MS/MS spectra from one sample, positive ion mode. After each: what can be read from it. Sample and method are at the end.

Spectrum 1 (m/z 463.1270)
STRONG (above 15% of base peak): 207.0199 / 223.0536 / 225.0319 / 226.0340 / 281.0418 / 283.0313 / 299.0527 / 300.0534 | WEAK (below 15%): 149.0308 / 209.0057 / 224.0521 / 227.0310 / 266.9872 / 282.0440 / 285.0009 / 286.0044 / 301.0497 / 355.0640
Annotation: Best ion formula, uncertain: C23H22F3N2O3S+. This scan alone may not settle the call. Observed at 6.8 min.
Annotated peaks: 355.0640 C20H12F3NS+• | 225.0319 C9H9N2O3S+

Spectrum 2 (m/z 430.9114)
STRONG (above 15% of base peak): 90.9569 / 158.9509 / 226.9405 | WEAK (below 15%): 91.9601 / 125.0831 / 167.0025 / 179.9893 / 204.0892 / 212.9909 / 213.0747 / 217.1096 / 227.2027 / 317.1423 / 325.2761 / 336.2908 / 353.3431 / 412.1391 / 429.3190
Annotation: Reads as inorganic or metal-containing ion. Observed at 6.8 min.

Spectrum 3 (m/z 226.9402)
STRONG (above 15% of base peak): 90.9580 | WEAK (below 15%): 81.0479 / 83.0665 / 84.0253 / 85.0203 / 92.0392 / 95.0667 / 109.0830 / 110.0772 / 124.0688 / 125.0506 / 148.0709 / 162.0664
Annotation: Best ion formula, uncertain: C8HCl2N2O2+. This scan alone may not settle the call. Observed at 6.9 min.

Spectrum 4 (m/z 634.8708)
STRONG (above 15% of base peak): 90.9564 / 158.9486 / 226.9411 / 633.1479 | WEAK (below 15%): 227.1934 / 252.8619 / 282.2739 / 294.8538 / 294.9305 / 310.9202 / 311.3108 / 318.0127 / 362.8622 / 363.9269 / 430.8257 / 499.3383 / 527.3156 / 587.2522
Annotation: Reads as inorganic or metal-containing ion. Observed at 6.8 min.

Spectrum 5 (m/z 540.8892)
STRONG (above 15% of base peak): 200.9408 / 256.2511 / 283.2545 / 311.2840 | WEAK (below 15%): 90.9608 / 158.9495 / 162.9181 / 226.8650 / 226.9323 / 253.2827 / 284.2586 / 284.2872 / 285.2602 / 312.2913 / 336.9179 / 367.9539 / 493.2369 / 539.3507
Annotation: Reads as inorganic or metal-containing ion. This scan alone may not settle the call. Observed at 6.6 min.

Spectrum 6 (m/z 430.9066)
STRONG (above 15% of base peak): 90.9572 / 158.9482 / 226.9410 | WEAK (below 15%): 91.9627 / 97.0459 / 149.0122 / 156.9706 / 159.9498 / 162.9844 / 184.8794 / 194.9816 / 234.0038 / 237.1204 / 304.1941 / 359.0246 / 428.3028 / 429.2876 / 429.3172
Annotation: Reads as inorganic or metal-containing ion. Observed at 6.8 min.

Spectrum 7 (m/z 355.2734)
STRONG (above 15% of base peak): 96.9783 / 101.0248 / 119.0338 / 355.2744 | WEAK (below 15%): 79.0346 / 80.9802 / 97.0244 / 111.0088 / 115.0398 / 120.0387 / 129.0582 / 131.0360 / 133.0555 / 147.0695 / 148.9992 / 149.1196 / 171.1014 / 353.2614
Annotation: By mass alone: 115.0398 C5H7O3+. Observed at 6.6 min.

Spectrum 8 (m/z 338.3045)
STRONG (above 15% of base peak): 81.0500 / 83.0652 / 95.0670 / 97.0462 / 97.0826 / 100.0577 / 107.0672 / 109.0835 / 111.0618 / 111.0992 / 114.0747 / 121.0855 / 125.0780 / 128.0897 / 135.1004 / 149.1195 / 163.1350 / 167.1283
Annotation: By mass alone: 121.0855 C5H13O3+. Observed at 6.6 min.

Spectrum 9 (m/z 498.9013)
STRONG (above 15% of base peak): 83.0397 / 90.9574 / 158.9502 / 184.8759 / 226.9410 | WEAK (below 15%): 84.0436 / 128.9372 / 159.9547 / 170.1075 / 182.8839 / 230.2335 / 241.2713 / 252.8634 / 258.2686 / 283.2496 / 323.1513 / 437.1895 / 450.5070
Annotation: Reads as inorganic or metal-containing ion. Observed at 6.9 min.

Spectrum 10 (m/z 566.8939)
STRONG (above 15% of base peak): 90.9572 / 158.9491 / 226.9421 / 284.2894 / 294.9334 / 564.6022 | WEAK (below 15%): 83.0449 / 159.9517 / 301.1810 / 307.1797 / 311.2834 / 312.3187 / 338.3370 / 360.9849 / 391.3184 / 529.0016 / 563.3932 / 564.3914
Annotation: Reads as inorganic or metal-containing ion. This scan alone may not settle the call. Observed at 7.0 min.

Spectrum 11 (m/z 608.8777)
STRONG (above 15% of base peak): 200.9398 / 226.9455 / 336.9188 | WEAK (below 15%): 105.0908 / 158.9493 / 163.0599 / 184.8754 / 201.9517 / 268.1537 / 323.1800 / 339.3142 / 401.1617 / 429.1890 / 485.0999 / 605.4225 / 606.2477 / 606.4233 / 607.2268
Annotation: Reads as salt cluster ion (C7H9N2O18Na7K+). This scan alone may not settle the call. Observed at 6.8 min.

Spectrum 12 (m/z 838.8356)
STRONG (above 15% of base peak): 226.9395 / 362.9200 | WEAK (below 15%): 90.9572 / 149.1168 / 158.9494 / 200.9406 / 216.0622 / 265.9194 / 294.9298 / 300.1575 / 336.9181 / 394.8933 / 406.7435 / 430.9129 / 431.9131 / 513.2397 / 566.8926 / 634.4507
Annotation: Reads as salt cluster ion (C12H12O24Na13+). This scan alone may not settle the call. Observed at 7.0 min.

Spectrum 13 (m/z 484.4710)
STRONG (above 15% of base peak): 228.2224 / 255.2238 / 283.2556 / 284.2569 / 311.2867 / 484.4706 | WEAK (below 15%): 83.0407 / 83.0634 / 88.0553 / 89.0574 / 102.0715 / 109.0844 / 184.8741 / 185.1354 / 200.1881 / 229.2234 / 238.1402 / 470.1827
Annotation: Best ion formula, uncertain: C30H62NO3+. This scan alone may not settle the call. Much of the strong signal is not assigned to this ion. Observed at 6.6 min.

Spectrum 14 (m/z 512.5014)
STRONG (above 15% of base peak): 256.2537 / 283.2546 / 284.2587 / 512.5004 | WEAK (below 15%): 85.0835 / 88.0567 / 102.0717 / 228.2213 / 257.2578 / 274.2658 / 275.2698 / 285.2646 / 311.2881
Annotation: Ion formula C32H66NO3+; adduct and structure open. This scan alone may not settle the call. Much of the strong signal is not assigned to this ion. Observed at 6.7 min.

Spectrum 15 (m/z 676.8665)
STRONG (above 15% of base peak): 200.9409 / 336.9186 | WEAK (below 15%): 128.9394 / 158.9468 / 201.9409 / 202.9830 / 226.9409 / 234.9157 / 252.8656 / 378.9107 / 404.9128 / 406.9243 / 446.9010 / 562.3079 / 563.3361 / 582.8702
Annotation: Reads as inorganic or metal-containing ion. Observed at 7.0 min.

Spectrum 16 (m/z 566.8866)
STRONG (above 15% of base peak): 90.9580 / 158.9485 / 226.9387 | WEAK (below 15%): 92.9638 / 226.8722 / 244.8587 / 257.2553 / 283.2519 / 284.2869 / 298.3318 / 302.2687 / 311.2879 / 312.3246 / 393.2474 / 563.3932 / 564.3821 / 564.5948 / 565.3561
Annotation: Reads as inorganic or metal-containing ion. Observed at 6.9 min.

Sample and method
MS platform: maXis
Method: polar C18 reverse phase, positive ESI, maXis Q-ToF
Run type: blank
Dataset: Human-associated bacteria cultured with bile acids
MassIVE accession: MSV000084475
